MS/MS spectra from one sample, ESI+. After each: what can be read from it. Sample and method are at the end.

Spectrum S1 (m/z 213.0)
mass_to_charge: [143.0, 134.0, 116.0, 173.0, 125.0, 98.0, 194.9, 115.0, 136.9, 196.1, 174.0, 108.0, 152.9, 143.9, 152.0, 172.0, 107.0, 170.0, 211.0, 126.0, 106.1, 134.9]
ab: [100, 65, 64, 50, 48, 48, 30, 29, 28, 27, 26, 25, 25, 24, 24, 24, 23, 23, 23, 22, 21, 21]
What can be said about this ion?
Likely inorganic or metal-containing ion. Confidence 0.65. tR 11.7 min.

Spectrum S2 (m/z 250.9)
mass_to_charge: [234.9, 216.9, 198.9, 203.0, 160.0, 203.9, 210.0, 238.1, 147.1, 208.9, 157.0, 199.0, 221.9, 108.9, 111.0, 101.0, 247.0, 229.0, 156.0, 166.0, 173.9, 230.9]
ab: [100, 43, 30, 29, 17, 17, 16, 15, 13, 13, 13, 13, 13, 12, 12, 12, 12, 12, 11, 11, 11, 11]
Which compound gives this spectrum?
Likely inorganic or metal-containing ion. Confidence 0.65. tR 11.2 min.

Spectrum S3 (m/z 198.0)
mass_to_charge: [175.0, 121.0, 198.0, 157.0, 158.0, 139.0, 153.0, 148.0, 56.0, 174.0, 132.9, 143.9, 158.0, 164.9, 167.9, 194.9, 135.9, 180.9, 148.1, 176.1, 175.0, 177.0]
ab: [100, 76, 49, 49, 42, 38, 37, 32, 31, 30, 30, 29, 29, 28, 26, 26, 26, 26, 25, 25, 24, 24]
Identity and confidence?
Likely inorganic or metal-containing ion. Confidence 0.65. tR 13.3 min.

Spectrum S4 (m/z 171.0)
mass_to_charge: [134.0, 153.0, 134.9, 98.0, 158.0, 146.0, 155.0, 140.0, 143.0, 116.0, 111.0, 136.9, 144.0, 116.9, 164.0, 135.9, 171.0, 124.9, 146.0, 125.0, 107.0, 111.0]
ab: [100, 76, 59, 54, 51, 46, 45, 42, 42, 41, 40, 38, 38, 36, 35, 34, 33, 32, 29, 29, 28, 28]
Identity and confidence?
Likely inorganic or metal-containing ion. Confidence 0.65. tR 11.1 min.

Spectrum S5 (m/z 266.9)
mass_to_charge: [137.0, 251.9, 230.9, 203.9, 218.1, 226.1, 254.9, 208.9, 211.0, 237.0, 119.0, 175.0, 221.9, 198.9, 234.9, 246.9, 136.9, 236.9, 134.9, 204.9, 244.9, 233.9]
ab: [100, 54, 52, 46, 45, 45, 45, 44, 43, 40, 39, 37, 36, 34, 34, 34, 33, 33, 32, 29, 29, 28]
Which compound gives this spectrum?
Likely inorganic or metal-containing ion. Confidence 0.65. tR 14.0 min.

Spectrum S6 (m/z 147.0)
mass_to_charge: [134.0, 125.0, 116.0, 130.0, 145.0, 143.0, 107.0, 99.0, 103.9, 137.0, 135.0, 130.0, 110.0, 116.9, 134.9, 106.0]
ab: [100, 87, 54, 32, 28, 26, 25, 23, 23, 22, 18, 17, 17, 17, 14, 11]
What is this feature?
Likely inorganic or metal-containing ion. Confidence 0.65. tR 11.4 min.

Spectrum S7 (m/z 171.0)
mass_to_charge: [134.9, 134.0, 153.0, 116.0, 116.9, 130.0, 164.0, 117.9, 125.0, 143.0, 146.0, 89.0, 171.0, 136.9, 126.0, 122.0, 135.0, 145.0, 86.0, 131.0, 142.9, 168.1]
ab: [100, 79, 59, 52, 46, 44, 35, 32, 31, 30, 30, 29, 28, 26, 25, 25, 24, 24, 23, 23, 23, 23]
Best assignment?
Likely inorganic or metal-containing ion. Confidence 0.65. tR 11.6 min.

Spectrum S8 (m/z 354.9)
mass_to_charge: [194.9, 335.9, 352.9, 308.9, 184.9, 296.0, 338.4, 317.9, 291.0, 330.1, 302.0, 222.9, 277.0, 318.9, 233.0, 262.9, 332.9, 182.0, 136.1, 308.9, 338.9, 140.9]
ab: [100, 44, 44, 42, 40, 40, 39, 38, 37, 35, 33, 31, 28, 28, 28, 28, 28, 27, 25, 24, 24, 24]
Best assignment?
Likely inorganic or metal-containing ion. Confidence 0.65. tR 11.8 min.

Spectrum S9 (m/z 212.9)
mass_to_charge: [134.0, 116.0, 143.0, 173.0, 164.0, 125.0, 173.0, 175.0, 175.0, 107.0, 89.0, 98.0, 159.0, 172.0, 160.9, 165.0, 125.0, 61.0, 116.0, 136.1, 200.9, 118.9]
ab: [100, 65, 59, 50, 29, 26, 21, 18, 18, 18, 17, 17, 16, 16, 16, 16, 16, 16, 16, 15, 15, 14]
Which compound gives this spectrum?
Ion formula probably C5H3NaO2PS2+. tR 10.9 min.

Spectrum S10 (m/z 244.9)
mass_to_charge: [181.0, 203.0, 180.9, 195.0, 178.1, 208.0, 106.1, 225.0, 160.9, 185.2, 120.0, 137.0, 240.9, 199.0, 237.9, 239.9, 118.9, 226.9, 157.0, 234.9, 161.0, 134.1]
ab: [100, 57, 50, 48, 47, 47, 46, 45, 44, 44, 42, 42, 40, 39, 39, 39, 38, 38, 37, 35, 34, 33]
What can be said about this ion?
Likely inorganic or metal-containing ion. Confidence 0.65. tR 10.9 min.

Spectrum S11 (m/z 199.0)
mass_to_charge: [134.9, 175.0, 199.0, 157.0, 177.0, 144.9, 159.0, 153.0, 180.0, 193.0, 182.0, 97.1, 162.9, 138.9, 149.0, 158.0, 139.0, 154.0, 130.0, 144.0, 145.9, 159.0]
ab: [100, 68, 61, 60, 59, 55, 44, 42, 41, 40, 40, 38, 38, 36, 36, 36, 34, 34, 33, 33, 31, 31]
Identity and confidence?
Likely inorganic or metal-containing ion. Confidence 0.65. tR 11.5 min.

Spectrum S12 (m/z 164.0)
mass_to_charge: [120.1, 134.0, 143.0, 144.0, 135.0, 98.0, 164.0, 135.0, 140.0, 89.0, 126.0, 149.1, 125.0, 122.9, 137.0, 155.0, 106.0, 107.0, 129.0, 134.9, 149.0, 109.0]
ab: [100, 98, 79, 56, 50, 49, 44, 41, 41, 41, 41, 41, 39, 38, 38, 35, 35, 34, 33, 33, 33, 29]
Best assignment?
Likely inorganic or metal-containing ion. Confidence 0.65. tR 13.7 min.

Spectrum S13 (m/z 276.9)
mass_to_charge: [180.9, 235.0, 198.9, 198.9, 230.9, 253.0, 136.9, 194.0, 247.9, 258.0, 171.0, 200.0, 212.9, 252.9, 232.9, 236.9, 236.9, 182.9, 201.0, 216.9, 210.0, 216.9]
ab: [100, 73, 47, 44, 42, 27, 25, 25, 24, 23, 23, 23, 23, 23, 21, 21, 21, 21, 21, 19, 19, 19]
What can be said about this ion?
Likely inorganic or metal-containing ion. Confidence 0.65. tR 11.9 min.

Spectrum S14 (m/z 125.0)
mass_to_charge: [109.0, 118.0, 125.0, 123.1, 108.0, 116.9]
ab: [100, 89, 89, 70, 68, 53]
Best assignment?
Likely inorganic or metal-containing ion. Confidence 0.65. tR 11.3 min.

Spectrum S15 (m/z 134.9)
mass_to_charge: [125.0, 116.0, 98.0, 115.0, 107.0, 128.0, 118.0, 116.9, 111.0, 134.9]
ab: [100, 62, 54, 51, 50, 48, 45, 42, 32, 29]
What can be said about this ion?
Likely inorganic or metal-containing ion. Confidence 0.65. tR 14.0 min.

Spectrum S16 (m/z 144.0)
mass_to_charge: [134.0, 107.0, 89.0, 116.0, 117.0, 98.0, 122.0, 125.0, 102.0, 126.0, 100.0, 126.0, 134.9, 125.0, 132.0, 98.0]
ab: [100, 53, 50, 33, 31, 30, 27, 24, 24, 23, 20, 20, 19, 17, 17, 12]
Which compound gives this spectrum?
Likely inorganic or metal-containing ion. Confidence 0.65. tR 11.8 min.

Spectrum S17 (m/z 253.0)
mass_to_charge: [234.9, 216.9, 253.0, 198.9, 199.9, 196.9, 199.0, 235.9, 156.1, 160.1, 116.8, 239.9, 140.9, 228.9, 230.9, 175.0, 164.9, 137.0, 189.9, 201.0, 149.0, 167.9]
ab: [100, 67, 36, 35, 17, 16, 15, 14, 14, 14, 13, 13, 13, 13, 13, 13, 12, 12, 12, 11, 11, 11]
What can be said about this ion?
Likely inorganic or metal-containing ion. Confidence 0.65. tR 10.7 min.

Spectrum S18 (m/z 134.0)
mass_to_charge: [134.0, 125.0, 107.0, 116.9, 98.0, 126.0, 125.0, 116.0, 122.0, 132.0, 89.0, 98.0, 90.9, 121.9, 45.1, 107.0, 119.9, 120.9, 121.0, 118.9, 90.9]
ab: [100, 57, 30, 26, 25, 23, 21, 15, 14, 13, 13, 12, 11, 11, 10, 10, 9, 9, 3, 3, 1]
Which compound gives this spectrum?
Likely inorganic or metal-containing ion. Confidence 0.80. tR 11.7 min.

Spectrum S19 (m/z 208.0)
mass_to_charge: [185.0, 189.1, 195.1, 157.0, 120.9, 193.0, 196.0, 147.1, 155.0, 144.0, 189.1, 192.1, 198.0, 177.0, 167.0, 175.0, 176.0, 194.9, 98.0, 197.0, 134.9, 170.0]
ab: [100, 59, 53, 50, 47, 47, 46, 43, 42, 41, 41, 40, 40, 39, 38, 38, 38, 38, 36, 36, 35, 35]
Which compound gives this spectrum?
Likely inorganic or metal-containing ion. Confidence 0.65. tR 14.0 min.

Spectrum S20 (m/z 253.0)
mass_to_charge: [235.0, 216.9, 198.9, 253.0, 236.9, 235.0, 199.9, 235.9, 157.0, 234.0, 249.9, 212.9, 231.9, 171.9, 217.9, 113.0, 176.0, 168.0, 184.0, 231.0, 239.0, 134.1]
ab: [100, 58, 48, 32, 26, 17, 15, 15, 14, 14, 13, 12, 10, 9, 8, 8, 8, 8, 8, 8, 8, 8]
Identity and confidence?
Likely inorganic or metal-containing ion. Confidence 0.65. tR 12.0 min.

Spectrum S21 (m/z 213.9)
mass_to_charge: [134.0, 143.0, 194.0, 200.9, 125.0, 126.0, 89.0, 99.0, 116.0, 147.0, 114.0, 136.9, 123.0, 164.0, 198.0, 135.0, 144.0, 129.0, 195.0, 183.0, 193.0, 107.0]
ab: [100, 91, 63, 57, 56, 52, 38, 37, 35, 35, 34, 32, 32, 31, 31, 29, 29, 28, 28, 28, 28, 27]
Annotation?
Likely inorganic or metal-containing ion. Confidence 0.65. tR 14.1 min.

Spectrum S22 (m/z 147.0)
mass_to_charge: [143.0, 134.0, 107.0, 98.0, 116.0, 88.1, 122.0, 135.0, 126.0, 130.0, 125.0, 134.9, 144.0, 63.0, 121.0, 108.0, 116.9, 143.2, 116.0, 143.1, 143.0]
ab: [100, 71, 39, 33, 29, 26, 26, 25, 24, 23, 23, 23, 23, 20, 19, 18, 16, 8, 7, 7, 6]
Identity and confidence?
Likely inorganic or metal-containing ion. Confidence 0.65. tR 12.0 min.

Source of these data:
Organism or sample type: Mus musculus
Instrument: maXis
Material: brain
Study: Autism MIA mouse model 20140808
Tags: proteomics
